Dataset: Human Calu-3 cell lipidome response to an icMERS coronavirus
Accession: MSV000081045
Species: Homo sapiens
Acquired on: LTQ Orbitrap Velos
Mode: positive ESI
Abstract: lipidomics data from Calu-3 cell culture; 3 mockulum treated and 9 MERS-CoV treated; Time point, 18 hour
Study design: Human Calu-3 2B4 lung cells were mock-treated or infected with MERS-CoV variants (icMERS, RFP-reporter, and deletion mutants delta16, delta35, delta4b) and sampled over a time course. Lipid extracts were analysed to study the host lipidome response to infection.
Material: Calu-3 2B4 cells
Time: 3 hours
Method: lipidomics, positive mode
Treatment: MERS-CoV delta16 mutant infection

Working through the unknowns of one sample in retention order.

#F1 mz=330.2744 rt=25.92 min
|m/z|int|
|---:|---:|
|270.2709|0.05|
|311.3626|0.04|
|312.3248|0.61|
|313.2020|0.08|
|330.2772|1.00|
Ion formula C20H37NNaO+; adduct and structure open. This ion alone may not settle the call.

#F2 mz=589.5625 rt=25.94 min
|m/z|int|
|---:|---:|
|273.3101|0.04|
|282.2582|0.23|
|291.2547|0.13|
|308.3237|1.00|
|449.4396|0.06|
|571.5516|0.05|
Tentative composition C38H73N2O2+. This scan alone may not settle the call. Much of the strong signal is not assigned to this ion.

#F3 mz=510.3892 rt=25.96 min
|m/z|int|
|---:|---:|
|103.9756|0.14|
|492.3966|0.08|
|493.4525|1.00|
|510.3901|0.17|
Tentative composition C26H57NO6P+. This scan alone may not settle the call. Much of the strong signal is not assigned to this ion.

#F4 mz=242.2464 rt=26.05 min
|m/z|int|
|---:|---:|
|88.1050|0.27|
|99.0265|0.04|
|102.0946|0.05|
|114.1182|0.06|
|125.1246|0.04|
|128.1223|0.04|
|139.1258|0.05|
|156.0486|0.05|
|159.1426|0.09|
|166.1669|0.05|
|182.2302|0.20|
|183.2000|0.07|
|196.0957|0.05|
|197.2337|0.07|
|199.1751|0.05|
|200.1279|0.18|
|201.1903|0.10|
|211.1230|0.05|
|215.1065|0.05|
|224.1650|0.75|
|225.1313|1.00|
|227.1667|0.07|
Tentative composition C15H32NO+. This scan alone may not settle the call. Much of the strong signal is not assigned to this ion.

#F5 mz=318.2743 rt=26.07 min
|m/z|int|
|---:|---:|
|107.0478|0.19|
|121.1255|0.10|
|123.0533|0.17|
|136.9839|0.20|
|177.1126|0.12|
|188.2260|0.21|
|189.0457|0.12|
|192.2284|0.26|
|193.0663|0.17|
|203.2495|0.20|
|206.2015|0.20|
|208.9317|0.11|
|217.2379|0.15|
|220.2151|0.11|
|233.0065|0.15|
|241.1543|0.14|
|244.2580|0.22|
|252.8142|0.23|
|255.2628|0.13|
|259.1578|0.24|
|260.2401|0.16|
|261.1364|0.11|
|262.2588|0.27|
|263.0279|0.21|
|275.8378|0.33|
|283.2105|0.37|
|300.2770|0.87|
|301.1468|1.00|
Tentative composition C19H37NNaO+. This ion alone may not settle the call.

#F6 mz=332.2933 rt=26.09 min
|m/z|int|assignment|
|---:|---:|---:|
|149.1457|0.05||
|163.1236|0.04||
|177.1888|0.06||
|191.1239|0.06||
|203.1650|0.05||
|205.2353|0.08||
|217.2116|0.15||
|219.2354|0.04||
|231.1899|0.09||
|248.2186|0.06||
|262.3028|0.06||
|297.2900|0.28||
|315.2904|1.00|C22H37N+•|
Tentative composition C22H38NO+. (p = 0.55)

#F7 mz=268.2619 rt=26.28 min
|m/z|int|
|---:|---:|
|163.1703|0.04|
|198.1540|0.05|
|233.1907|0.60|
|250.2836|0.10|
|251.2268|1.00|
Ion formula C17H34NO+; adduct and structure open. This scan alone may not settle the call.

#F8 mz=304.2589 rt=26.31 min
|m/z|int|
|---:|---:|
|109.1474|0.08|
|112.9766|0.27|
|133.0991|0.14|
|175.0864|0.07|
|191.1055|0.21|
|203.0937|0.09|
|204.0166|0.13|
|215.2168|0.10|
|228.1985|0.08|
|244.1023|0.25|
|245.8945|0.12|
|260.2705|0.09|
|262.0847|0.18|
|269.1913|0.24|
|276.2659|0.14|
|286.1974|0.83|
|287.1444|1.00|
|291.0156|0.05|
Tentative composition C18H35NNaO+. This ion alone may not settle the call.

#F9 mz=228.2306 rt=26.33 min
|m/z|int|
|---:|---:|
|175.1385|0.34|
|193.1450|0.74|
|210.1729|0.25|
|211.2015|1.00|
Tentative composition C14H30NO+. Much of the strong signal is not assigned to this ion.

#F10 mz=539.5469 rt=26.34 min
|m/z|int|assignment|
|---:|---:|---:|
|104.1065|0.11|C5H14NO+|
|128.9527|0.08||
|184.0726|0.26||
|185.0763|0.07||
|234.9164|0.07||
|255.2312|0.04|C16H31O2+|
|256.2347|0.05||
|270.2783|1.00|C17H36NO+|
Tentative composition C34H71N2O2+. (p = 0.73)

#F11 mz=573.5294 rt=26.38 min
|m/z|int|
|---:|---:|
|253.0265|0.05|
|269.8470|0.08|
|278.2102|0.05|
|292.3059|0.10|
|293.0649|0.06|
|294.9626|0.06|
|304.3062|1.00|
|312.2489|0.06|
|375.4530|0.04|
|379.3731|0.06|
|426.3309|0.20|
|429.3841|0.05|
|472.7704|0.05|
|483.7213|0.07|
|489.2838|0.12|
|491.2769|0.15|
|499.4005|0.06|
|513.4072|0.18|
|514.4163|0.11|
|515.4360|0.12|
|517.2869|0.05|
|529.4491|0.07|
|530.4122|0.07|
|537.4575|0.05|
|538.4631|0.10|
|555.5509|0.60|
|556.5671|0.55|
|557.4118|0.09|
Tentative composition C35H70N2NaO2+. This ion alone may not settle the call. Much of the strong signal is not assigned to this ion.

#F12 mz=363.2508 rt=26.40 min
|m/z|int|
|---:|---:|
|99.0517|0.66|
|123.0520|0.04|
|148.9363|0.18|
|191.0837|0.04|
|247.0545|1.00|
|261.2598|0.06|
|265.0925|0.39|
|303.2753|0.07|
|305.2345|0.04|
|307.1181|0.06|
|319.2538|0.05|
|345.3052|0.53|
Ion formula C22H35O4+; adduct and structure open. This scan alone may not settle the call. Much of the strong signal is not assigned to this ion.

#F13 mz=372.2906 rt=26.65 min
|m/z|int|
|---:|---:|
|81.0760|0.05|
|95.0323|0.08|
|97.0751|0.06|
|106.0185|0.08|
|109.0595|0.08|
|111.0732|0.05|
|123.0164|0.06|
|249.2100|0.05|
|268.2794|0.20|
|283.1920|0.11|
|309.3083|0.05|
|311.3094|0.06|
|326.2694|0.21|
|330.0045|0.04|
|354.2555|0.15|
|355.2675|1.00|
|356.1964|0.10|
Ion formula C21H42NO2S+; adduct and structure open. This scan alone may not settle the call.

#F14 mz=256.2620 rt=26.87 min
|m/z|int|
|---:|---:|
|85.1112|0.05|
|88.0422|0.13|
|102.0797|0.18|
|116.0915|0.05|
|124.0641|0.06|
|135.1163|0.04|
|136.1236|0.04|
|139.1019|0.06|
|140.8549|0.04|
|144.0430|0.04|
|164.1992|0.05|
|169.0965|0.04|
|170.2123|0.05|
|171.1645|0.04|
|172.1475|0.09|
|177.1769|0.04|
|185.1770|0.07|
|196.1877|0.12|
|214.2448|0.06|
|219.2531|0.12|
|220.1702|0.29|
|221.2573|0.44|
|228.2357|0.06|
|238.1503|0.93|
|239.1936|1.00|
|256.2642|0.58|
Tentative composition C16H34NO+. This scan alone may not settle the call. Much of the strong signal is not assigned to this ion.

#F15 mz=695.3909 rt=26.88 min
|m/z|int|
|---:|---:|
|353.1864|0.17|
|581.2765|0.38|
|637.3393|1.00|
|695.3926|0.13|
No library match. Ranked ion formulas (unconfirmed): C32H59N2O14+ (score 0.27, explains 64%).

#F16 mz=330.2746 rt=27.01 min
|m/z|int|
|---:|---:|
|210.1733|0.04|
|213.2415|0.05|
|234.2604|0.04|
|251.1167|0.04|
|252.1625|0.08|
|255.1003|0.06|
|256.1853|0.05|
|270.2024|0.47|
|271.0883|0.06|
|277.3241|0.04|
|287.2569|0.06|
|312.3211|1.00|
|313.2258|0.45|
Ion formula C20H37NNaO+; adduct and structure open. This ion alone may not settle the call.

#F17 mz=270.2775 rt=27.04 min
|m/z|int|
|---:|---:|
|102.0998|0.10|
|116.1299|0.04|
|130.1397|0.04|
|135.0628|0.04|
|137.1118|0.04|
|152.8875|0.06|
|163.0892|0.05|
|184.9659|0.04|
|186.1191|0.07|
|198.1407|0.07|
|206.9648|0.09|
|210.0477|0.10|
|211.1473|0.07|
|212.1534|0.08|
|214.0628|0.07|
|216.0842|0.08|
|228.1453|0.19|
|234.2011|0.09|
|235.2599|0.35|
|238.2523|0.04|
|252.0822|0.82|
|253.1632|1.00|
Tentative composition C17H36NO+. Much of the strong signal is not assigned to this ion.

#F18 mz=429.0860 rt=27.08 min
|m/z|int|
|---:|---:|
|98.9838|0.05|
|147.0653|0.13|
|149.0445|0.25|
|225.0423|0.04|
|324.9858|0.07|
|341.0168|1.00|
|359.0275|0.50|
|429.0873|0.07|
Likely siloxane background ion. (p = 0.95)

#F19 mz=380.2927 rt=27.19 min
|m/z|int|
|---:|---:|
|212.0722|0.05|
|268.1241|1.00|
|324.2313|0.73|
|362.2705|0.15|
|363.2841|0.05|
Ion formula C26H38NO+; adduct and structure open. This scan alone may not settle the call.
